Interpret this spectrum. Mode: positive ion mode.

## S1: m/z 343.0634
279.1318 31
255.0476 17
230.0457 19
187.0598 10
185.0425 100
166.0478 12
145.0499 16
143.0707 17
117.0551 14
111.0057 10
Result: Likely formula C12H16O10 ([M+Na]+, ion C12H16NaO10+). Estimated probability 0.74. Elutes at 2.6 min.
Assigned peaks: 111.0057 C3H4NaO3+; 117.0551 C5H9O3+; 145.0499 C6H9O4+; 185.0425 C6H10NaO5+; 187.0598 C8H11O5+; 255.0476 C9H12NaO7+ (C3H4O3 lost)

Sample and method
Species: Fusarium fujikuroi
MS platform: Q Exactive
Study design: Fusarium fujikuroi was grown in high- or low-nitrogen ICI medium, with or without conditioned medium from Ralstonia solanacearum GMI1000 or its ralsolamycin-deficient ΔrmyA mutant. The study asks how the bacterial lipopeptide ralsolamycin changes fungal secondary metabolite production.
Treatment: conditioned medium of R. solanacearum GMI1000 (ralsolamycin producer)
Medium: high-nitrogen ICI medium (60 mM NH4NO3)
Material: culture extract
Study: Fusarium
Accession: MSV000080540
